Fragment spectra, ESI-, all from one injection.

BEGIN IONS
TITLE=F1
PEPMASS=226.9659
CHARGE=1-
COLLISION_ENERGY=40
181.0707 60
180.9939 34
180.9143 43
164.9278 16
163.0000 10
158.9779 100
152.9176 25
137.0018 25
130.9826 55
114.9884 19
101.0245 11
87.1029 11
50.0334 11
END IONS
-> Reads as inorganic or metal-containing ion. This scan alone may not settle the call. The spectrum may be mixed. Retention 219 s.

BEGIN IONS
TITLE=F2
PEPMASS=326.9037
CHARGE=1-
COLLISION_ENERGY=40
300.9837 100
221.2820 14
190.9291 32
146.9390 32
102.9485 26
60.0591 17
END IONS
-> Reads as inorganic or metal-containing ion. Retention 219 s.

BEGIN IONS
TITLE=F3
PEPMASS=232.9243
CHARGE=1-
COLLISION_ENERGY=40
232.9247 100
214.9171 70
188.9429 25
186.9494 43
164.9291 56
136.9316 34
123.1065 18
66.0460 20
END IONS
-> Reads as inorganic or metal-containing ion. The spectrum may be mixed. Retention 219 s.

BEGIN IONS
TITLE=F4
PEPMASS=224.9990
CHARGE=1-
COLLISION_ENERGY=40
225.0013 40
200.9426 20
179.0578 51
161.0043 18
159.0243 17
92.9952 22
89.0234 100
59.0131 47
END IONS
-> No confident formula. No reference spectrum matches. The spectrum may be mixed. Retention 219 s.

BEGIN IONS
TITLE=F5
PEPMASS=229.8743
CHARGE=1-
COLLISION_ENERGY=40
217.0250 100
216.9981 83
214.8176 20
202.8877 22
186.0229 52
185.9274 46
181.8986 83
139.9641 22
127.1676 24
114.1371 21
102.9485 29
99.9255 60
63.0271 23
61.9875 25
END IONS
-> Reads as inorganic or metal-containing ion. This scan alone may not settle the call. The spectrum may be mixed. Retention 220 s.

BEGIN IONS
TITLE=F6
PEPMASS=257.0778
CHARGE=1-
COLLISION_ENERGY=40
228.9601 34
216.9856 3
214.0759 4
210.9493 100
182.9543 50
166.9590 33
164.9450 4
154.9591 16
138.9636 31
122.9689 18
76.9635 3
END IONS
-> Reads as inorganic or metal-containing ion. The spectrum may be mixed. Retention 220 s.

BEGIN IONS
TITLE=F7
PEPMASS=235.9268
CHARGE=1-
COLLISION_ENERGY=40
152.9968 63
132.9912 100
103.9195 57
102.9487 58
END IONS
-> Reads as inorganic or metal-containing ion. This scan alone may not settle the call. Retention 220 s.

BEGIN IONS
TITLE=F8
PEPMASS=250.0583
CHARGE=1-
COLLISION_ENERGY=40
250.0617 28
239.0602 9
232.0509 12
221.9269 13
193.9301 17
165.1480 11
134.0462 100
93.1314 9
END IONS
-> Tentative composition C9H8N5O4-. This scan alone may not settle the call. Retention 221 s.
Annotated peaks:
- 134.0462 C5H4N5-
Ranked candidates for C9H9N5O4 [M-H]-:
- 22% 2-(9H-purin-6-ylamino)butanedioic acid, O=C(O)CC(Nc1ncnc2[nH]cnc12)C(=O)O
- 7% 2-(6-aminopurin-9-yl)butanedioic acid, Nc1ncnc2c1ncn2C(CC(=O)O)C(=O)O
- 71% something else

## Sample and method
Organism: Triticum aestivum
Mass spectrometer: Thermo Q Exactive HF-X Orbitrap
Extract: 80% methanol
Method: negative polarity, C18
Material: grain
Strain: Zhengmai 7698
Sample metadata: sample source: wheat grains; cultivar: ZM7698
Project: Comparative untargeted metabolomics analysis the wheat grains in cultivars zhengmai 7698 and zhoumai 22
